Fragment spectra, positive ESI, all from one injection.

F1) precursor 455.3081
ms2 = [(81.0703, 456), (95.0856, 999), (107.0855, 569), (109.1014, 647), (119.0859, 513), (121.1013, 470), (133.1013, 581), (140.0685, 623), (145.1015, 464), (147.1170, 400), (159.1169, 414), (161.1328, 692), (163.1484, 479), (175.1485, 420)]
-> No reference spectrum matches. No formula scored well. Small ions: 163.1484 C12H19+, 161.1328 C12H17+, 159.1169 C12H15+, 147.1170 C11H15+, 145.1015 C11H13+, 133.1013 C10H13+, 121.1013 C9H13+, 119.0859 C9H11+, 109.1014 C8H13+, 107.0855 C8H11+, 95.0856 C7H11+, 81.0703 C6H9+. tR 4.2 min.

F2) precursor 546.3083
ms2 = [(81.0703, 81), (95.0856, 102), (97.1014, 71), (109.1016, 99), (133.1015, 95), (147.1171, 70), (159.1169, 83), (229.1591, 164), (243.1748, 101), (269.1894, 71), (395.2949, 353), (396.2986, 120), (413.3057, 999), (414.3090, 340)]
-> Tentative composition C27H48NO8S+. tR 4.2 min.

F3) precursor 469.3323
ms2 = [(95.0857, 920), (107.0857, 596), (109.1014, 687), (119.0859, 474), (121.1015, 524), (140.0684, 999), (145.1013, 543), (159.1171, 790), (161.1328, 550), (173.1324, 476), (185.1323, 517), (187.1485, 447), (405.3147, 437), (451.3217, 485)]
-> Composition C30H45O4+; not identified further. Likely class: Prenol lipids. tR 4.2 min.
Fragment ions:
451.3217: C30H43O3+ (H2O lost)
405.3147: C29H41O+ (CH2O2 + H2O lost)
187.1485: C14H19+
185.1323: C14H17+
173.1324: C13H17+
161.1328: C12H17+
159.1171: C12H15+
145.1013: C11H13+
121.1015: C9H13+
119.0859: C9H11+
109.1014: C8H13+
107.0857: C8H11+
95.0857: C7H11+

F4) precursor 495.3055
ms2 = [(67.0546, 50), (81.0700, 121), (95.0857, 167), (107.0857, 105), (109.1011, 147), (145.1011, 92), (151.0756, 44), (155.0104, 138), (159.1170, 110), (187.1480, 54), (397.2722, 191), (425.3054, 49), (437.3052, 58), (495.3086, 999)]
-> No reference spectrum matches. No formula scored well. Small ions: 159.1170 C12H15+, 145.1011 C11H13+, 109.1011 C8H13+, 107.0857 C8H11+, 95.0857 C7H11+, 81.0700 C6H9+, 67.0546 C5H7+. tR 4.3 min.

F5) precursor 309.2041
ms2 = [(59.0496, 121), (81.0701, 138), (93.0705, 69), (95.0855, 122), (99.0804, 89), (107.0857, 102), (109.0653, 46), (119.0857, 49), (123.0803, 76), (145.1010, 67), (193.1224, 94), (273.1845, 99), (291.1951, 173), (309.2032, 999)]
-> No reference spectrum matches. No formula scored well. Mass differences fit H2O to 291.1951, 2 H2O to 273.1845. Small ions: 145.1010 C11H13+, 119.0857 C9H11+, 107.0857 C8H11+, 95.0855 C7H11+, 93.0705 C7H9+, 81.0701 C6H9+, 59.0496 C3H7O+. tR 4.3 min.

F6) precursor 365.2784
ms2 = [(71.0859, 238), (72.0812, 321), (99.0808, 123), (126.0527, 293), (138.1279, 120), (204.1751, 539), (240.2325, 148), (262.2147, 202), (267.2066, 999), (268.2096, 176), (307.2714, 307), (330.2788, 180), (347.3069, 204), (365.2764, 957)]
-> Tentatively Lauramidopropyl betaine, CCCCCCCCCCCC(=O)NCCC[N+](C)(C)CC(=O)[O-] or a related isomer (C19H38N2O3, [M+Na]+). This ion alone may not settle the call. tR 4.3 min.
Fragment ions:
365.2764: precursor
307.2714: C17H36N2NaO+ (C2H2O2 lost)
267.2066: C15H27N2O2+ (C4H11NaO lost)
262.2147: C15H29NNaO+
240.2325: C15H30NO+
138.1279: C9H16N+
126.0527: C4H9NNaO2+
99.0808: C6H11O+
72.0812: C4H10N+
71.0859: C5H11+

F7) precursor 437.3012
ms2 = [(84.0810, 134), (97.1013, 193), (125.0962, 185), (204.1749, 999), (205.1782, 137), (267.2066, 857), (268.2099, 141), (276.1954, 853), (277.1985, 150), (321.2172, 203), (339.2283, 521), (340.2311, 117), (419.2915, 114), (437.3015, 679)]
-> Tentative composition C24H41N2O5+. tR 4.3 min.
Fragment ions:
437.3015: precursor
419.2915: C24H39N2O4+ (H2O lost)
339.2283: C18H31N2O4+ (C6H10O lost)
321.2172: C18H29N2O3+
276.1954: C17H26NO2+
267.2066: C15H27N2O2+
204.1749: C14H22N+
125.0962: C8H13O+
97.1013: C7H13+
84.0810: C5H10N+

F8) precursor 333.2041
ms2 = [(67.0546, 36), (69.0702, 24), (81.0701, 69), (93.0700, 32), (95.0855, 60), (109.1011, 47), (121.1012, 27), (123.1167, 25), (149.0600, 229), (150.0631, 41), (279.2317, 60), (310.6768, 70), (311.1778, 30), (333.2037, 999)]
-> C18H30NaO4+; most likely C18H30O4 as [M+Na]+. No structure assigned. tR 4.3 min.
Fragment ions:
333.2037: precursor
149.0600: C9H9O2+
123.1167: C9H15+
121.1012: C9H13+
109.1011: C8H13+
95.0855: C7H11+
93.0700: C7H9+
81.0701: C6H9+
69.0702: C5H9+
67.0546: C5H7+

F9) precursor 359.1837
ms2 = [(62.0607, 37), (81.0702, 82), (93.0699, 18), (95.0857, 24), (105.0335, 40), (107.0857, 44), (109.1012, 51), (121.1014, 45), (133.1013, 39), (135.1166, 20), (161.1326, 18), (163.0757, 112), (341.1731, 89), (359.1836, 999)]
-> C19H28NaO5+; most likely C19H28O5 as [M+Na]+. No structure assigned. tR 4.3 min.
Fragment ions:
359.1836: precursor
341.1731: C19H26NaO4+ (H2O lost)
163.0757: C10H11O2+
161.1326: C12H17+
135.1166: C10H15+
133.1013: C10H13+
121.1014: C9H13+
109.1012: C8H13+
107.0857: C8H11+
105.0335: C7H5O+
95.0857: C7H11+
93.0699: C7H9+
81.0702: C6H9+

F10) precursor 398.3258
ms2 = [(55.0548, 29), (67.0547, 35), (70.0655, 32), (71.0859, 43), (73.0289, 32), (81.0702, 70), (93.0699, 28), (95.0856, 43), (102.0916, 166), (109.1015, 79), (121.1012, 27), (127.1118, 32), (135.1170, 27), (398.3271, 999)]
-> Composition C23H44NO4+; not identified further. A better scan would help confirm this. tR 4.3 min.
Fragment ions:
398.3271: precursor
135.1170: C10H15+
127.1118: C8H15O+
121.1012: C9H13+
109.1015: C8H13+
102.0916: C5H12NO+
95.0856: C7H11+
93.0699: C7H9+
81.0702: C6H9+
73.0289: C3H5O2+
71.0859: C5H11+
70.0655: C4H8N+
67.0547: C5H7+
55.0548: C4H7+

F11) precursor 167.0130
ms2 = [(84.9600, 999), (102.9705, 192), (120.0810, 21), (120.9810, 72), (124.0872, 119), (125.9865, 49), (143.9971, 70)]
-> Likely inorganic or metal-containing ion. tR 4.3 min.

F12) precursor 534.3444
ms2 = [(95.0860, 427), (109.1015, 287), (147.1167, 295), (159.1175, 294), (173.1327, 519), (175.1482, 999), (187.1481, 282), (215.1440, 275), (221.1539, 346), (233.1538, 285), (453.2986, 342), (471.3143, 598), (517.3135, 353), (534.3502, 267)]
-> C30H48NO7+; most likely C30H44O7 as [M+NH4]+. No structure assigned. tR 4.4 min.
Fragment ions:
517.3135: C30H45O7+ (NH3 lost)
471.3143: C29H43O5+ (CH5NO2 lost)
453.2986: C29H41O4+ (CH7NO3 lost)
233.1538: C15H21O2+
221.1539: C14H21O2+
215.1440: C15H19O+
187.1481: C14H19+
175.1482: C13H19+
173.1327: C13H17+
159.1175: C12H15+
147.1167: C11H15+
109.1015: C8H13+
95.0860: C7H11+

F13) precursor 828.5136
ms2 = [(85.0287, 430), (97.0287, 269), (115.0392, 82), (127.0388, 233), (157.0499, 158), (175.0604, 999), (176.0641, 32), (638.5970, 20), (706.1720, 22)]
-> C43H74NO14+; most likely C43H70O14 as [M+NH4]+. No structure assigned. tR 4.4 min.
Fragment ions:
175.0604: C7H11O5+
157.0499: C7H9O4+
127.0388: C6H7O3+
115.0392: C5H7O3+
97.0287: C5H5O2+
85.0287: C4H5O2+

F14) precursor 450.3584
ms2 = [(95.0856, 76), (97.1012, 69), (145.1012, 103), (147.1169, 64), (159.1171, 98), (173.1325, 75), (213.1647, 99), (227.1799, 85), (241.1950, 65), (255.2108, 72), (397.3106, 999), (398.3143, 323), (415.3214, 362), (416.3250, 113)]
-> C27H48NO4+; most likely C27H44O4 as [M+NH4]+. No structure assigned. Likely class: Steroids and steroid derivatives. tR 4.4 min.
Fragment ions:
415.3214: C27H43O3+ (H2O + NH3 lost)
397.3106: C27H41O2+ (2 H2O + NH3 lost)
241.1950: C18H25+
227.1799: C17H23+
213.1647: C16H21+
173.1325: C13H17+
159.1171: C12H15+
147.1169: C11H15+
145.1012: C11H13+
97.1012: C7H13+
95.0856: C7H11+
Ranked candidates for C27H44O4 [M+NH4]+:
3beta,7alpha-Dihydroxy-5-cholestenoate, CC(CCCC(C)C1CCC2C3C(O)C=C4CC(O)CCC4(C)C3CCC12C)C(=O)O: 17%
CC(CCCC(C)C1CCC2C3=CCC4CC(O)CCC4(C)C3CC(O)C21C)C(=O)O (in silico): 3%
something else: 80%

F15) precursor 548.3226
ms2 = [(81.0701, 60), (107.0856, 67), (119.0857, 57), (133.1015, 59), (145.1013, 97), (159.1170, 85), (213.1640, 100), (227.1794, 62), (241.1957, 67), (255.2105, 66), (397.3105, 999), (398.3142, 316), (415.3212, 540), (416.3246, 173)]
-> C27H50NO8S+; most likely C27H46O8S as [M+NH4]+. No structure assigned. tR 4.4 min.

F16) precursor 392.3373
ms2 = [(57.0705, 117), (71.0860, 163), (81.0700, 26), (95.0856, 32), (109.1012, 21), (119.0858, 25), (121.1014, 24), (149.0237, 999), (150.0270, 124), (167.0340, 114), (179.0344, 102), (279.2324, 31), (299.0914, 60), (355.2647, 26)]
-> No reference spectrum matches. No formula scored well. Small ions: 71.0860 C5H11+, 57.0705 C4H9+. tR 4.4 min.

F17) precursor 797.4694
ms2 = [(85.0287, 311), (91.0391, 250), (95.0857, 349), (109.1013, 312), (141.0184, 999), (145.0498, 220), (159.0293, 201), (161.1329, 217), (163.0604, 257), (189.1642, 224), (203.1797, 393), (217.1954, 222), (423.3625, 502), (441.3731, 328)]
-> Tentatively Soyasaponin III, CC1(C)CC(O)C2(C)CCC3(C)C(=CCC4C5(C)CCC(OC6OC(C(=O)O)C(O)C(O)C6OC6OC(CO)C(O)C(O)C6O)C(C)(CO)C5CCC43C)C2C1 or a related isomer (C42H68O14, [M+H]+). tR 4.5 min.
Fragment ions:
441.3731: C30H49O2+
423.3625: C30H47O+
217.1954: C16H25+
203.1797: C15H23+
189.1642: C14H21+
163.0604: C6H11O5+
161.1329: C12H17+
159.0293: C6H7O5+
145.0498: C6H9O4+
141.0184: C6H5O4+
109.1013: C8H13+
95.0857: C7H11+
91.0391: C3H7O3+
85.0287: C4H5O2+
Ranked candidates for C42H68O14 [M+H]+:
Soyasaponin III, CC1(C)CC(O)C2(C)CCC3(C)C(=CCC4C5(C)CCC(OC6OC(C(=O)O)C(O)C(O)C6OC6OC(CO)C(O)C(O)C6O)C(C)(CO)C5CCC43C)C2C1: 29%
something else: 71%

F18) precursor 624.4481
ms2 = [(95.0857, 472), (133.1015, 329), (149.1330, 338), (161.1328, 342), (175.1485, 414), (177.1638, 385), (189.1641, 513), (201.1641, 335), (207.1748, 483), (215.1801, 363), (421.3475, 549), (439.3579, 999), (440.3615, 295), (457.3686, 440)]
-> C35H62NO8+; most likely C35H58O8 as [M+NH4]+. No structure assigned. Likely class: Prenol lipids. tR 4.5 min.
Fragment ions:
457.3686: C30H49O3+
215.1801: C16H23+
207.1748: C14H23O+
201.1641: C15H21+
189.1641: C14H21+
177.1638: C13H21+
175.1485: C13H19+
161.1328: C12H17+
149.1330: C11H17+
133.1015: C10H13+
95.0857: C7H11+
Ranked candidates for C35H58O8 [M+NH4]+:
CC1(C)CC2C3=CCC4C5(C)CCC(O)C(C)(CO)C5CCC4(C)C3(C)CCC2(C)C(OC2OCC(O)C(O)C2O)C1O: 13%
CC1(C)CC2C3=CCC4C5(C)CCC(O)C(C)(CO)C5CCC4(C)C3(C)CCC2(C)C(O)C1OC1OCC(O)C(O)C1O: 5%
something else: 82%

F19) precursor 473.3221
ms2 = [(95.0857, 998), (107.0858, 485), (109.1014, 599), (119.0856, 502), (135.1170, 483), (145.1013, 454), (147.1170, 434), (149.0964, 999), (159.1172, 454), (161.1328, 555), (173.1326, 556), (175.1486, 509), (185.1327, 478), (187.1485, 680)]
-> Tentative composition C27H46NaO5+. This ion alone may not settle the call. tR 4.5 min.
Fragment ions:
187.1485: C14H19+
185.1327: C14H17+
175.1486: C13H19+
173.1326: C13H17+
161.1328: C12H17+
159.1172: C12H15+
149.0964: C10H13O+
147.1170: C11H15+
145.1013: C11H13+
135.1170: C10H15+
119.0856: C9H11+
109.1014: C8H13+
107.0858: C8H11+
95.0857: C7H11+

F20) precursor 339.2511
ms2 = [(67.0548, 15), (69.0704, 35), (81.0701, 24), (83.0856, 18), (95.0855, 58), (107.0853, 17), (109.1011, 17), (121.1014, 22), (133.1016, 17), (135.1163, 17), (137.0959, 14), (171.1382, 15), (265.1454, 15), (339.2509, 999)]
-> [M+Na]+ of C18H36O4; probably 9,10-Dihydroxystearic acid, CCCCCCCCC(O)C(O)CCCCCCCC(=O)O or a near isomer. Likely class: Fatty Acyls. This ion alone may not settle the call. tR 4.5 min.
Fragment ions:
339.2509: precursor
171.1382: C10H19O2+
137.0959: C9H13O+
135.1163: C10H15+
133.1016: C10H13+
121.1014: C9H13+
109.1011: C8H13+
107.0853: C8H11+
95.0855: C7H11+
83.0856: C6H11+
81.0701: C6H9+
69.0704: C5H9+
67.0548: C5H7+

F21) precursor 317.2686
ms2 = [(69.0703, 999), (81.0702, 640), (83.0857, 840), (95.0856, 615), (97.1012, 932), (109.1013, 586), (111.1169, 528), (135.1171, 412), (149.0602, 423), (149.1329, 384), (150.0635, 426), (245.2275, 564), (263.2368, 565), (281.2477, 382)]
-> [M+H]+ of C18H36O4; probably 9,10-Dihydroxystearic acid, CCCCCCCCC(O)C(O)CCCCCCCC(=O)O or a near isomer. Likely class: Fatty Acyls. tR 4.5 min.
Fragment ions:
281.2477: C18H33O2+ (2 H2O lost)
263.2368: C18H31O+ (3 H2O lost)
245.2275: C18H29+ (H8O4 lost)
149.1329: C11H17+
135.1171: C10H15+
111.1169: C8H15+
109.1013: C8H13+
97.1012: C7H13+
95.0856: C7H11+
83.0857: C6H11+
81.0702: C6H9+
69.0703: C5H9+

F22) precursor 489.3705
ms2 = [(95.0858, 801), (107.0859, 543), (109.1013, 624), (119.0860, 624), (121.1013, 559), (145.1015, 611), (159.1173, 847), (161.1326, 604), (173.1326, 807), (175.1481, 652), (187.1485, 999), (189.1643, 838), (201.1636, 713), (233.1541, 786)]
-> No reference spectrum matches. Tentative formulas, best first: C34H49O2+ 0.32; C29H49N2O4+ 0.09. Small ions: 173.1326 C13H17+, 161.1326 C12H17+, 159.1173 C12H15+, 145.1015 C11H13+, 121.1013 C9H13+, 119.0860 C9H11+, 109.1013 C8H13+, 107.0859 C8H11+, 95.0858 C7H11+. tR 4.5 min.

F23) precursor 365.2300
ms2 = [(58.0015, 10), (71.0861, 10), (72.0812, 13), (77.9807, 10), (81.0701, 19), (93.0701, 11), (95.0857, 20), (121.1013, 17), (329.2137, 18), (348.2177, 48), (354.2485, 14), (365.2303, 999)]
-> Tentative composition C21H33O5+. A better scan would help confirm this. tR 4.6 min.

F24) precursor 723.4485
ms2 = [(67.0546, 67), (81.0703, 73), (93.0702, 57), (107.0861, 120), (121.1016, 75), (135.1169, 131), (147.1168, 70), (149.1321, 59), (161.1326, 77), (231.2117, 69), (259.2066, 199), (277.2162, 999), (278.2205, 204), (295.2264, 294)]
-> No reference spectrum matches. No formula scored well. Small ions: 161.1326 C12H17+, 149.1321 C11H17+, 147.1168 C11H15+, 135.1169 C10H15+, 121.1016 C9H13+, 107.0861 C8H11+, 93.0702 C7H9+, 81.0703 C6H9+, 67.0546 C5H7+. tR 4.6 min.

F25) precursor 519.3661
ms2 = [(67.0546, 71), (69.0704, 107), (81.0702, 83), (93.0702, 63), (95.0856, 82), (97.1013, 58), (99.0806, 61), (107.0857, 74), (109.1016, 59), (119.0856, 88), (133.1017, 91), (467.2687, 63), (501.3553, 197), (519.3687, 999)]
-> Tentative composition C29H52NaO6+. A better scan would help confirm this. tR 4.6 min.
Fragment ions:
519.3687: precursor
501.3553: C29H50NaO5+ (H2O lost)
133.1017: C10H13+
119.0856: C9H11+
109.1016: C8H13+
107.0857: C8H11+
99.0806: C6H11O+
97.1013: C7H13+
95.0856: C7H11+
93.0702: C7H9+
81.0702: C6H9+
69.0704: C5H9+
67.0546: C5H7+

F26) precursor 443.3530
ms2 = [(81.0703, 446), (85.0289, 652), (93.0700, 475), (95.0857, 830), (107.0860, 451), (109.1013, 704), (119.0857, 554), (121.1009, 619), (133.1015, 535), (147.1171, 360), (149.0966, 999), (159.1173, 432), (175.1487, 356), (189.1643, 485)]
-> C29H47O3+; most likely C29H46O3 as [M+H]+. No structure assigned. A better scan would help confirm this. tR 4.6 min.
Fragment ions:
189.1643: C14H21+
175.1487: C13H19+
159.1173: C12H15+
149.0966: C10H13O+
147.1171: C11H15+
133.1015: C10H13+
121.1009: C9H13+
119.0857: C9H11+
109.1013: C8H13+
107.0860: C8H11+
95.0857: C7H11+
93.0700: C7H9+
85.0289: C4H5O2+
81.0703: C6H9+

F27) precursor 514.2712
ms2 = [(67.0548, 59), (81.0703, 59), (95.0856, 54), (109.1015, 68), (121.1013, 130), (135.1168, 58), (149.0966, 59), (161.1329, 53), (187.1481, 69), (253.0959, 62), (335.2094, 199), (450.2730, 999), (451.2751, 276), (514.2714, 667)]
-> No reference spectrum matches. No formula scored well. Small ions: 161.1329 C12H17+, 135.1168 C10H15+, 121.1013 C9H13+, 109.1015 C8H13+, 95.0856 C7H11+, 81.0703 C6H9+, 67.0548 C5H7+. tR 4.6 min.

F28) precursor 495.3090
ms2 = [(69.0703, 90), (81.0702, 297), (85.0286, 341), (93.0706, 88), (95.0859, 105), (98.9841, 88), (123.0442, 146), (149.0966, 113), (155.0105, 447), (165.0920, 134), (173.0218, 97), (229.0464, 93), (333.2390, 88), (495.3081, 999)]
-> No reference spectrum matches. No formula scored well. Small ions: 95.0859 C7H11+, 93.0706 C7H9+, 85.0286 C4H5O2+, 81.0702 C6H9+, 69.0703 C5H9+. tR 4.6 min.

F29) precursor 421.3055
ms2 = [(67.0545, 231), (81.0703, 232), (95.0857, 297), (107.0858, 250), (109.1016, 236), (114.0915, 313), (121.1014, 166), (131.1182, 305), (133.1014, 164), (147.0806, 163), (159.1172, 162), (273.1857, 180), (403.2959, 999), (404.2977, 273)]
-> Tentative composition C24H41N2O4+. A better scan would help confirm this. tR 4.6 min.
Fragment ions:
403.2959: C24H39N2O3+ (H2O lost)
273.1857: C18H25O2+
159.1172: C12H15+
147.0806: C10H11O+
133.1014: C10H13+
131.1182: C6H15N2O+
121.1014: C9H13+
114.0915: C6H12NO+
109.1016: C8H13+
107.0858: C8H11+
95.0857: C7H11+
81.0703: C6H9+
67.0545: C5H7+

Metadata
Species: Mus musculus
Acquired on: Q Exactive
Preparation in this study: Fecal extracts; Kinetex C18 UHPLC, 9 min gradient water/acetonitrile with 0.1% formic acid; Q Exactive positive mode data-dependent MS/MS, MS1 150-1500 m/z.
Sample: strain: C57BL/6N; method: C18 UHPLC, Q Exactive, positive mode; material: feces
Title: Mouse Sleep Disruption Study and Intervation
